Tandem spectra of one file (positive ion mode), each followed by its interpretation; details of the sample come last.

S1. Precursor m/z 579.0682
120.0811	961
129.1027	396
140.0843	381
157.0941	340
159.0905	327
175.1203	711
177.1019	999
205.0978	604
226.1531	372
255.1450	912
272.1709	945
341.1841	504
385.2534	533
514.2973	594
By mass alone: 159.0905 C10H11N2+, 129.1027 C6H13N2O+, 120.0811 C8H10N+. Possible markers: 159.0905 (tryptophan immonium), 120.0811 (phenylalanine immonium). Observed at 5.6 min.

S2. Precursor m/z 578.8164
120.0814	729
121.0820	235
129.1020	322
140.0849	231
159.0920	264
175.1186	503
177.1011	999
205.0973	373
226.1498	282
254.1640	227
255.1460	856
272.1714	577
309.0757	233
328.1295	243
By mass alone: 129.1020 C6H13N2O+. Observed at 5.7 min.

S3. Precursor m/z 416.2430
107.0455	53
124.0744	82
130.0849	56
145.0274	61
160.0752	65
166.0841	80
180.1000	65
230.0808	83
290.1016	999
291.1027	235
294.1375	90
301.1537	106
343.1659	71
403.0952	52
Ion formula probably C24H34NO5+. (p = 0.52). Observed at 5.7 min.
Annotated peaks: 290.1016 = C15H16NO5+; 230.0808 = C13H12NO3+; 160.0752 = C10H10NO+; 145.0274 = C9H5O2+; 130.0849 = C6H12NO2+; 124.0744 = C7H10NO+

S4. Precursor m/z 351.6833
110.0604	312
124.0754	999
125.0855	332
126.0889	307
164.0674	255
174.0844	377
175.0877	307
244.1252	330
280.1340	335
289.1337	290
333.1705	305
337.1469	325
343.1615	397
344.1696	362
By mass alone: 124.0754 C7H10NO+, 110.0604 C6H8NO+. Observed at 5.8 min.

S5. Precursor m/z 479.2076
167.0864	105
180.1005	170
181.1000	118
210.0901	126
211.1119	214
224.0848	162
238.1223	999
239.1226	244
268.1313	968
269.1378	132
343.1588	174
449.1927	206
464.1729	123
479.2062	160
C28H32ClN2O3+; most likely C28H31ClN2O3 as [M+H]+. No structure assigned. Likely class: Benzene and substituted derivatives. A better scan would help confirm this. (p = 0.88). Observed at 5.8 min.
Annotated peaks: 479.2062 = C28H32ClN2O3+ precursor; 268.1313 = C17H18NO2+; 238.1223 = C16H16NO+; 211.1119 = C15H15O+; 210.0901 = C14H12NO+; 181.1000 = C14H13+; 180.1005 = C10H14NO2+

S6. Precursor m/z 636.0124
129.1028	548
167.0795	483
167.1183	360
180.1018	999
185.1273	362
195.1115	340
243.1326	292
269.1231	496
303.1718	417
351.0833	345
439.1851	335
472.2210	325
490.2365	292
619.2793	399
By mass alone: 167.1183 C9H15N2O+. Observed at 5.8 min.

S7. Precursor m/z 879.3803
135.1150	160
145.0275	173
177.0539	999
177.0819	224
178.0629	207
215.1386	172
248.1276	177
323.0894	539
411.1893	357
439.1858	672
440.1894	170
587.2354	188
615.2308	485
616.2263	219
Ion formula probably C48H55N4O12+. A better scan would help confirm this. (p = 0.72). Observed at 5.9 min.
Annotated peaks: 616.2263 = C33H34N3O9+; 439.1858 = C24H27N2O6+; 411.1893 = C23H27N2O5+; 323.0894 = C19H15O5+; 248.1276 = C14H18NO3+; 215.1386 = C10H19N2O3+; 177.0539 = C10H9O3+; 145.0275 = C9H5O2+

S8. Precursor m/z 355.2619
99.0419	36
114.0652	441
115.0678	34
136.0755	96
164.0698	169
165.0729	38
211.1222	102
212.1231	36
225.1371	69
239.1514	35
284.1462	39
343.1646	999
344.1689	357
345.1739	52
The ion is C24H35O2+. A better scan would help confirm this. Much of the strong signal is not assigned to this ion. Observed at 6.2 min.

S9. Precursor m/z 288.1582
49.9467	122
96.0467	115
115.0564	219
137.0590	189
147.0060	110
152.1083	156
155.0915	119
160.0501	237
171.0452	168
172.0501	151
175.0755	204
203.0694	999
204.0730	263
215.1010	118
Ion formula probably C17H22NO3+. Observed at 6.4 min.

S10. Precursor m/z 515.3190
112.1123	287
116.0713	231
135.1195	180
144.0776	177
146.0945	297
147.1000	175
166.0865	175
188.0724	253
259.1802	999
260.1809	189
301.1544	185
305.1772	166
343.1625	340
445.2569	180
By mass alone: 166.0865 C9H12NO2+, 112.1123 C7H14N+. Observed at 6.5 min.

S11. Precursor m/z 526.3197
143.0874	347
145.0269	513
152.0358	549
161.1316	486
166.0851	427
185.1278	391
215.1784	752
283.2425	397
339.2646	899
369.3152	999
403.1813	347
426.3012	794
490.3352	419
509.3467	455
Ion formula probably C28H48NO6S+. Observed at 6.8 min.

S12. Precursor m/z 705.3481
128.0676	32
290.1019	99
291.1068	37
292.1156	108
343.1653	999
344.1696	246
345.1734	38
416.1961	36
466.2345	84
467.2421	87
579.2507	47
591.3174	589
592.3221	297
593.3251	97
Ion formula probably C38H49N4O9+. Another ion of the same compound would help confirm this. (p = 0.69). Observed at 6.8 min.
Annotated peaks: 591.3174 = C33H43N4O6+; 343.1653 = C19H23N2O4+; 290.1019 = C15H16NO5+

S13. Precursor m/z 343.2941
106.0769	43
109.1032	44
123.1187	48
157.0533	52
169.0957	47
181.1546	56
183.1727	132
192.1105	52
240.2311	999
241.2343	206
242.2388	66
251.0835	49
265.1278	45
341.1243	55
Ion formula probably C19H39N2O3+. Likely class: Carboxylic acids and derivatives. (p = 0.88). Observed at 7.0 min.
Annotated peaks: 240.2311 = C15H30NO+; 183.1727 = C12H23O+; 169.0957 = C8H13N2O2+

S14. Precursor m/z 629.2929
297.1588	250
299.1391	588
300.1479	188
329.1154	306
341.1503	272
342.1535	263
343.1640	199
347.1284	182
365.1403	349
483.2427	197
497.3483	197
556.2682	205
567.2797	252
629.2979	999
Ion formula probably C35H41N4O7+. A better scan would help confirm this. (p = 0.67). Observed at 7.5 min.
Annotated peaks: 629.2979 = C35H41N4O7+ precursor; 556.2682 = C34H38NO6+ loss of CH3N3O; 483.2427 = C34H31N2O+; 343.1640 = C19H23N2O4+; 342.1535 = C16H24NO7+; 329.1154 = C22H17O3+; 300.1479 = C20H18N3+; 299.1391 = C17H19N2O3+; 297.1588 = C18H21N2O2+

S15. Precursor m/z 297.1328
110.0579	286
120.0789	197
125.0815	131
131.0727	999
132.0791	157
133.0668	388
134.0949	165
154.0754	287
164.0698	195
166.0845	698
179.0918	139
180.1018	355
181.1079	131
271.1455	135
By mass alone: 125.0815 C5H9N4+. Observed at 7.6 min.

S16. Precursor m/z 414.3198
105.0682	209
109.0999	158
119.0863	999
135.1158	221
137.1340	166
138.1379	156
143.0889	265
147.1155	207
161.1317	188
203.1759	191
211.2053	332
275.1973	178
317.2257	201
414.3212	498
Ion formula probably C23H44NO5+. A better scan would help confirm this. Observed at 8.2 min.

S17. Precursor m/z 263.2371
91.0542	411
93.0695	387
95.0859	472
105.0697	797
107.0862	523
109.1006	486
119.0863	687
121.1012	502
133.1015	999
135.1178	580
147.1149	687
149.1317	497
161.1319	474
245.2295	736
Tentatively the lipid FA 18:2 (C18H32O2, [M+H-H2O]+). Observed at 9.6 min.

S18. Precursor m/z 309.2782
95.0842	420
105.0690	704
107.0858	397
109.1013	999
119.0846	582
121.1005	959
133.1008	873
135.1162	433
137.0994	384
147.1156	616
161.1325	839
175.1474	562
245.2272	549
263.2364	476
C20H37O2+; most likely C20H36O2 as [M+H]+. No structure assigned. (p = 0.92). Observed at 11.8 min.
Annotated peaks: 263.2364 = C18H31O+ loss of C2H6O; 161.1325 = C12H17+; 147.1156 = C11H15+; 135.1162 = C10H15+; 133.1008 = C10H13+; 121.1005 = C9H13+; 119.0846 = C9H11+; 109.1013 = C8H13+; 107.0858 = C8H11+; 105.0690 = C8H9+; 95.0842 = C7H11+

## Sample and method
The study covers: Homo sapiens, Rattus norvegicus
Mass spectrometer: maXis
Preparation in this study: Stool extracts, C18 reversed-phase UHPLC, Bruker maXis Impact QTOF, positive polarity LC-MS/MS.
Material: stool
Method: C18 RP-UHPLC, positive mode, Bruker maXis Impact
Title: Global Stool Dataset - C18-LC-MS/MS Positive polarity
Tags: Stool
